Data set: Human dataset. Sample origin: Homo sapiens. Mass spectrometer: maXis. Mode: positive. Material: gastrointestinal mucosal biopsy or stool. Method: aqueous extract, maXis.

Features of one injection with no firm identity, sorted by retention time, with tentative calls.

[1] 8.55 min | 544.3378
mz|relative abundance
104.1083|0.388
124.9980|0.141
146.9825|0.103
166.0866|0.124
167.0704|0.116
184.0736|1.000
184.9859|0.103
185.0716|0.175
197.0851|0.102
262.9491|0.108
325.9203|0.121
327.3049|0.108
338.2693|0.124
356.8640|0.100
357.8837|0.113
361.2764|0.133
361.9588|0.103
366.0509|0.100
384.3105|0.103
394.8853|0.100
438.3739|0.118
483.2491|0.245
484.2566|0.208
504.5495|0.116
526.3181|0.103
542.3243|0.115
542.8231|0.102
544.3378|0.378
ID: A weak lead: LPC 20:4, C28H50NO7P, [M+H]+.
Fragment ions: m/z 146.9825 C4H4O4P+; m/z 166.0866 C9H12NO2+; m/z 167.0704 C9H11O3+; m/z 327.3049 C24H39+; m/z 338.2693 C20H36NO3+; m/z 384.3105 C22H42NO4+; m/z 544.3378 C28H51NO7P+ (precursor)

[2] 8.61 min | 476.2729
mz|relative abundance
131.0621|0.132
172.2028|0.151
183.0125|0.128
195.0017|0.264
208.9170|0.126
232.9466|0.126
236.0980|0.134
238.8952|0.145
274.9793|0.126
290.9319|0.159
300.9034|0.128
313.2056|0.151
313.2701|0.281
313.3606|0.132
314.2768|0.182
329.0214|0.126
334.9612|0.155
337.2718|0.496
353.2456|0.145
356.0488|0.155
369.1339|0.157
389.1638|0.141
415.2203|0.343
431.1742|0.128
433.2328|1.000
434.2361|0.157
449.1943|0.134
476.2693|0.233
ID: A weak lead: LPE 16:0, C21H44NO7P, [M+Na]+.

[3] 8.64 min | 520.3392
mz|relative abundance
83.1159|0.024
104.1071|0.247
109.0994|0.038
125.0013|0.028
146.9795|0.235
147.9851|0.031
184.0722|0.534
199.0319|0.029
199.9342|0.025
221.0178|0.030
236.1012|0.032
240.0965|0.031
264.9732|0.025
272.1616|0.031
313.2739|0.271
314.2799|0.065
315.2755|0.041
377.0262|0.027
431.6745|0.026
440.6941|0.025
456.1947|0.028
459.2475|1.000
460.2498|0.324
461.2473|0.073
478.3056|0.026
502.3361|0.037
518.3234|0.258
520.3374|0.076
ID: Ion formula C26H51NO7P+; adduct and structure open.

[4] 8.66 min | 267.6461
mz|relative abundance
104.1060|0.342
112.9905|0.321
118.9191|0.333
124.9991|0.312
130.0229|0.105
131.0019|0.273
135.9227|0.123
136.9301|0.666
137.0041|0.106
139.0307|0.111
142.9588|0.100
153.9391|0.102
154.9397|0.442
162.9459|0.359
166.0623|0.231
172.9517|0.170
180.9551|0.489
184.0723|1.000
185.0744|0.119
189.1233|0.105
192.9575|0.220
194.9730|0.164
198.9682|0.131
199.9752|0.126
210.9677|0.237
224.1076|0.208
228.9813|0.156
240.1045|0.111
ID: Reads as inorganic or metal-containing ion.

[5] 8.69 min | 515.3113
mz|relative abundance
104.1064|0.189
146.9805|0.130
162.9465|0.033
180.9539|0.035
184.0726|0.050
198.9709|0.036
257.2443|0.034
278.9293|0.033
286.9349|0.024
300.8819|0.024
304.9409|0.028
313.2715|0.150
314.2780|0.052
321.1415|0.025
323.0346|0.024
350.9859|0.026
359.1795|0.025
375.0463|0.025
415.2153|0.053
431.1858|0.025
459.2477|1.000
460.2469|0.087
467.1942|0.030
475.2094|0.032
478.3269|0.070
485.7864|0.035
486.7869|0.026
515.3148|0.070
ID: Precursor loses C4H8 to 459.2477. Low-mass fragments fit 104.1064 C5H14NO+. Commonly read as 104.1064 (choline), though other structures fit.

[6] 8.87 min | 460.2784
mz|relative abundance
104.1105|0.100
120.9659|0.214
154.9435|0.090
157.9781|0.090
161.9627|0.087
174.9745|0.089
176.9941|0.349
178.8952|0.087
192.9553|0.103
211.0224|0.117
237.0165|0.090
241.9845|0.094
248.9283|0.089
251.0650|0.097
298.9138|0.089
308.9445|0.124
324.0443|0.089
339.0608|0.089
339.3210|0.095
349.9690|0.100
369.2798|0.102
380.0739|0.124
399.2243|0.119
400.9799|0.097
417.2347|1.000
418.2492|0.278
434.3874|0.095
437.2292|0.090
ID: A weak lead: LPE O-16:1, C21H44NO6P, [M+Na]+.

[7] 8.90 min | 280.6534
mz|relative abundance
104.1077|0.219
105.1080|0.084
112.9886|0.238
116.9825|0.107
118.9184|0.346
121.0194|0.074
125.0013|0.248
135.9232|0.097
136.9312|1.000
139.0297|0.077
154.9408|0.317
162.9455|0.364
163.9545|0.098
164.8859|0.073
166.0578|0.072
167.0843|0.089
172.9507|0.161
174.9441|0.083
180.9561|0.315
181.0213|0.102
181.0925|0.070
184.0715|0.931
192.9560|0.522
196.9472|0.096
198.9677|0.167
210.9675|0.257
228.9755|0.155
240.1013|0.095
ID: Reads as inorganic or metal-containing ion.

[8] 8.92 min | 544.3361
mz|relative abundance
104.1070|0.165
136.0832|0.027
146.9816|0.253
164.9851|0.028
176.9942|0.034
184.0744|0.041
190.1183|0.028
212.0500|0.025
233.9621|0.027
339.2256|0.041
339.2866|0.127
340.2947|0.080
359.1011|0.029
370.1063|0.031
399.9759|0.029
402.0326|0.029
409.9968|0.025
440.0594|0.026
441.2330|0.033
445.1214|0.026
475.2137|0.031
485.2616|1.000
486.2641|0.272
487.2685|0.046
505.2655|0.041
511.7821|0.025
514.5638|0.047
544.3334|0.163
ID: Ion C26H52NNaO7P+, likely [M+Na]+ of C26H52NO7P; structure open. Likely class: Glycerophospholipids.
Fragment ions: m/z 104.1070 C5H14NO+; m/z 146.9816 C2H5NaO4P+; m/z 339.2256 C16H36O5P+; m/z 485.2616 C23H43NaO7P+ (C3H9N lost); m/z 544.3334 C26H52NNaO7P+ (precursor)
